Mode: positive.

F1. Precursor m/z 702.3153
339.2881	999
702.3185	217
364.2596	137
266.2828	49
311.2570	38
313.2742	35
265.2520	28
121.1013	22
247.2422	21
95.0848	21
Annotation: Ranked ion formulas (unconfirmed): C31H54NNaO13P+, score 0.33. Observed at 59.7 min.

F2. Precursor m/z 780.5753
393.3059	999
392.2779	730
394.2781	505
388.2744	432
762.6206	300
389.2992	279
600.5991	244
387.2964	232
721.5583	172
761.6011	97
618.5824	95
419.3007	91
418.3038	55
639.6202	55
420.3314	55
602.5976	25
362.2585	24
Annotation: Ion formula probably C45H81NO7P+. The selected precursor is its M+2 isotope peak. Observed at 58.5 min.

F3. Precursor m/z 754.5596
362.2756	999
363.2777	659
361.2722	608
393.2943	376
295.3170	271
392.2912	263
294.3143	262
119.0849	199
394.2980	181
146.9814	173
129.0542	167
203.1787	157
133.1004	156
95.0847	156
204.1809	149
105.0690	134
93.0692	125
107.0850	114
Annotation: Low-mass fragments fit 133.1004 C10H13+, 129.0542 C6H9O3+, 119.0849 C9H11+, 107.0850 C8H11+, 105.0690 C8H9+, 95.0847 C7H11+, 93.0692 C7H9+. Observed at 58.5 min.

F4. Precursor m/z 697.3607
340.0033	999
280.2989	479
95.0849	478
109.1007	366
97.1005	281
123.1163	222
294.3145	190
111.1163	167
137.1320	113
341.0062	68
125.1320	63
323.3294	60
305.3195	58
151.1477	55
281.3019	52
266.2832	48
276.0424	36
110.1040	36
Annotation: Low-mass fragments fit 151.1477 C11H19+, 137.1320 C10H17+, 125.1320 C9H17+, 123.1163 C9H15+, 111.1163 C8H15+, 109.1007 C8H13+, 97.1005 C7H13+, 95.0849 C7H11+. Observed at 59.4 min.

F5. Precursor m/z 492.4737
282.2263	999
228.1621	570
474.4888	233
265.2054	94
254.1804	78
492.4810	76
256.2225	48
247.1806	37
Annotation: Ion formula C32H62NO2+; adduct and structure open. A better scan would help confirm this. Much of the strong signal is not assigned to this ion. Observed at 60.0 min.

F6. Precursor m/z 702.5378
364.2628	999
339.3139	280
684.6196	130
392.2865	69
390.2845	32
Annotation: Ion formula probably C39H77NO7P+. Class: Glycerophospholipids. A better scan would help confirm this. Estimated probability 0.82. Observed at 58.7 min.
Fragment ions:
- m/z 364.2628 C25H34NO+

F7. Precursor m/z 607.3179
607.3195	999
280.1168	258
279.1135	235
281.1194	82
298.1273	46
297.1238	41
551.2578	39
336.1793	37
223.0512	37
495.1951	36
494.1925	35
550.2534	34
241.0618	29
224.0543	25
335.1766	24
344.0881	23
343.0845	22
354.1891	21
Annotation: Ion formula probably C33H51O6P2+. The selected precursor is its M+2 isotope peak. Observed at 58.1 min.

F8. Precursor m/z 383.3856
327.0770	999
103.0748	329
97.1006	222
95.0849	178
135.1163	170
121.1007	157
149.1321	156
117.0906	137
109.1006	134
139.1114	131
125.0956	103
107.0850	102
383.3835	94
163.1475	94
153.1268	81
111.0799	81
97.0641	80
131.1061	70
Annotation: C25H51O2+; most likely C25H50O2 as [M+H]+. No structure assigned. Class: Fatty Acyls. Estimated probability 0.87. Observed at 59.8 min.
Possible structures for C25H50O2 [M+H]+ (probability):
- 0.38 Methyl tetracosanoate, CCCCCCCCCCCCCCCCCCCCCCCC(=O)OC
- 0.62 none of these
Fragment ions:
- m/z 95.0849 C7H11+
- m/z 97.0641 C6H9O+
- m/z 97.1006 C7H13+
- m/z 103.0748 C5H11O2+
- m/z 107.0850 C8H11+
- m/z 109.1006 C8H13+
- m/z 111.0799 C7H11O+
- m/z 117.0906 C6H13O2+
- m/z 121.1007 C9H13+
- m/z 125.0956 C8H13O+
- m/z 131.1061 C7H15O2+
- m/z 135.1163 C10H15+
- m/z 139.1114 C9H15O+
- m/z 149.1321 C11H17+
- m/z 153.1268 C10H17O+
- m/z 163.1475 C12H19+
- m/z 383.3835 C25H51O2+ precursor

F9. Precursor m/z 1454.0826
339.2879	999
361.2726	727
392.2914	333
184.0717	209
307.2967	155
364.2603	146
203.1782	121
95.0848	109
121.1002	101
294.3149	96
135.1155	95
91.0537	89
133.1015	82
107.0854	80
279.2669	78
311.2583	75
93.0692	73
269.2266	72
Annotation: Ion formula probably C80H156N2NaO14P2+. Observed at 58.4 min.
Fragment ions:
- m/z 91.0537 C7H7+
- m/z 93.0692 C7H9+
- m/z 95.0848 C7H11+
- m/z 107.0854 C8H11+
- m/z 121.1002 C9H13+
- m/z 133.1015 C10H13+
- m/z 135.1155 C10H15+
- m/z 203.1782 C15H23+
- m/z 279.2669 C19H35O+
- m/z 294.3149 C20H40N+
- m/z 307.2967 C19H40NaO+

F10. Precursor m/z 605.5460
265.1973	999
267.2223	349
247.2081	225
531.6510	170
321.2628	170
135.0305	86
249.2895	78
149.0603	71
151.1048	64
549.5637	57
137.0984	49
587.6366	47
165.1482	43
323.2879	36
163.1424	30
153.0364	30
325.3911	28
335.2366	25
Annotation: Ion formula probably C39H73O4+. Observed at 59.1 min.

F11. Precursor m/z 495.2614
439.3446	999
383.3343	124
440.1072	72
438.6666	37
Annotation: Ion formula C30H40O4P+; adduct and structure open. A better scan would help confirm this. Much of the strong signal is not assigned to this ion. Observed at 58.9 min.

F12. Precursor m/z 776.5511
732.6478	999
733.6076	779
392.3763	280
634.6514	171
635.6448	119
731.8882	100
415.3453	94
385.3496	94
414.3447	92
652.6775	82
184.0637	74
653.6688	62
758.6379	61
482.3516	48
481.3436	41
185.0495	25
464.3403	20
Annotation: Ion formula probably C45H79NO7P+. A better scan would help confirm this. Much of the strong signal is not assigned to this ion. Observed at 58.3 min.

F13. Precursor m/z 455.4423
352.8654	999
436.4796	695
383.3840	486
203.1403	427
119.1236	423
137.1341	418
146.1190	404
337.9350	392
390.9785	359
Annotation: Ion formula probably C29H59O3+. A better scan would help confirm this. Observed at 59.8 min.

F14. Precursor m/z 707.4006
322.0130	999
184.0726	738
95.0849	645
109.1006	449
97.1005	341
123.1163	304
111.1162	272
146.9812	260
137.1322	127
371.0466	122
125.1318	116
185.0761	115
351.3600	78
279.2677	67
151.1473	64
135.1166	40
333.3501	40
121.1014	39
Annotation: Ranked ion formulas (unconfirmed): C44H55N2O6+, score 0.16. Low-mass fragments fit 151.1473 C11H19+, 137.1322 C10H17+, 125.1318 C9H17+, 123.1163 C9H15+, 111.1162 C8H15+, 109.1006 C8H13+, 97.1005 C7H13+, 95.0849 C7H11+. Observed at 58.4 min.

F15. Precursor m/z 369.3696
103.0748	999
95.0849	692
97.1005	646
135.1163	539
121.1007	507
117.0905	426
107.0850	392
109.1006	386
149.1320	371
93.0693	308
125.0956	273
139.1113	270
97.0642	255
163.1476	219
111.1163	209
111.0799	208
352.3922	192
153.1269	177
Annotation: Ion formula probably C24H49O2+. Class: Fatty Acyls. Estimated probability 0.89. Observed at 58.1 min.
Fragment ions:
- m/z 93.0693 C7H9+
- m/z 95.0849 C7H11+
- m/z 97.0642 C6H9O+
- m/z 97.1005 C7H13+
- m/z 103.0748 C5H11O2+
- m/z 107.0850 C8H11+
- m/z 109.1006 C8H13+
- m/z 111.0799 C7H11O+
- m/z 111.1163 C8H15+
- m/z 117.0905 C6H13O2+
- m/z 121.1007 C9H13+
- m/z 125.0956 C8H13O+
- m/z 135.1163 C10H15+
- m/z 139.1113 C9H15O+
- m/z 149.1320 C11H17+
- m/z 153.1269 C10H17O+
- m/z 163.1476 C12H19+

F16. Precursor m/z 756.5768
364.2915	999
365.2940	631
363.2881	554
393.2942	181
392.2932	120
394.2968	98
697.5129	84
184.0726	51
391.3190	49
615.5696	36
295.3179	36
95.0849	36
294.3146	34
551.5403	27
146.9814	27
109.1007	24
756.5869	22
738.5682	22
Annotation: Ion formula probably C43H81NO7P+. The selected precursor is its M+2 isotope peak. Observed at 59.4 min.

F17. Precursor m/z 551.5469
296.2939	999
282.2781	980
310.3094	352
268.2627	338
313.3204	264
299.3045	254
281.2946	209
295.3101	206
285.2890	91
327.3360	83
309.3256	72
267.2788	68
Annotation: Tentatively N-[2-(hexadecanoylamino)ethyl]heptadecanamide, CCCCCCCCCCCCCCCCC(=O)NCCNC(=O)CCCCCCCCCCCCCCC or a related isomer (C35H70N2O2, [M+H]+). Class: Fatty Acyls. Estimated probability 0.57. Observed at 58.4 min.
Possible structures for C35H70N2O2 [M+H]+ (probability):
- 0.57 N-[2-(hexadecanoylamino)ethyl]heptadecanamide, CCCCCCCCCCCCCCCCC(=O)NCCNC(=O)CCCCCCCCCCCCCCC
- 0.08 N-[3-(hexadecanoylamino)propyl]hexadecanamide, CCCCCCCCCCCCCCCC(=O)NCCCNC(=O)CCCCCCCCCCCCCCC
- 0.35 none of these
Fragment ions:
- m/z 267.2788 C17H35N2+
- m/z 268.2627 C17H34NO+
- m/z 281.2946 C18H37N2+
- m/z 282.2781 C18H36NO+
- m/z 285.2890 C17H37N2O+
- m/z 295.3101 C19H39N2+
- m/z 296.2939 C19H38NO+
- m/z 299.3045 C18H39N2O+
- m/z 309.3256 C20H41N2+
- m/z 310.3094 C20H40NO+
- m/z 313.3204 C19H41N2O+
- m/z 327.3360 C20H43N2O+

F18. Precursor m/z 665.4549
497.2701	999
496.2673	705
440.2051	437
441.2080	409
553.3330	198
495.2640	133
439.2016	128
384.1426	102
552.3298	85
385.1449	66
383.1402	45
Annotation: Ion formula probably C42H64O4P+. The selected precursor is its M+2 isotope peak. Observed at 58.8 min.

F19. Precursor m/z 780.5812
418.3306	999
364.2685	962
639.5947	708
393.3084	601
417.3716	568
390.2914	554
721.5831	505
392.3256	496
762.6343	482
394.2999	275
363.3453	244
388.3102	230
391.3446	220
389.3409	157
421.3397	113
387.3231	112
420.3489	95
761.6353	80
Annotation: Ion formula probably C45H83NO7P+. A better scan would help confirm this. Estimated probability 0.53. Observed at 59.7 min.
Fragment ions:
- m/z 387.3231 C26H43O2+
- m/z 389.3409 C26H45O2+
- m/z 391.3446 C25H45NO2+•
- m/z 392.3256 C25H44O3+•
- m/z 417.3716 C28H49O2+
- m/z 418.3306 C26H44NO3+

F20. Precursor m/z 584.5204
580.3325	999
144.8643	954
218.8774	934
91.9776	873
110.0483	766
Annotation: Ion formula probably C35H70NO5+. Observed at 58.8 min.

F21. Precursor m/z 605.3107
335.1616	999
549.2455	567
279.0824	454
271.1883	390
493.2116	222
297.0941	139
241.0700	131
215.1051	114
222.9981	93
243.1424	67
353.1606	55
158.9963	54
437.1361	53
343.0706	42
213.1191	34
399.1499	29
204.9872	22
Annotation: Ion formula C33H51O6P2+; adduct and structure open. A better scan would help confirm this. Observed at 58.0 min.

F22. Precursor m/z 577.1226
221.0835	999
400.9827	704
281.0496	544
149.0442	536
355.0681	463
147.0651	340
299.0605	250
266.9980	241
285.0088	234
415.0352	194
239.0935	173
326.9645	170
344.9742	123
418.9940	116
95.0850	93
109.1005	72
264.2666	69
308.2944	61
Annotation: Low-mass fragments fit 149.0442 C5H9O5+, 109.1005 C8H13+, 95.0850 C7H11+. Observed at 58.8 min.

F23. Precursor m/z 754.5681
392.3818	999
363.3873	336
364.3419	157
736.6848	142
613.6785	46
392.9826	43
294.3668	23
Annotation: Ion formula C43H81NO7P+; adduct and structure open. A better scan would help confirm this. Much of the strong signal is not assigned to this ion. Observed at 59.6 min.

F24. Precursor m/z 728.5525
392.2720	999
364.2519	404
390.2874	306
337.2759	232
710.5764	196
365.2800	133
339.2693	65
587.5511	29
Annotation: Ion formula probably C41H79NO7P+. Observed at 59.0 min.

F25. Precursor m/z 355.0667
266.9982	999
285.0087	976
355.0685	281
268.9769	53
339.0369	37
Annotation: Likely siloxane background ion. Estimated probability 0.95. Observed at 58.9 min.

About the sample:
Organism: Homo sapiens
Mass spectrometer: LTQ Orbitrap Velos
Sample: treatment: MERS-CoV delta4b mutant infection; material: Calu-3 2B4 cells; method: lipidomics, positive mode; time: 24 hours
Title: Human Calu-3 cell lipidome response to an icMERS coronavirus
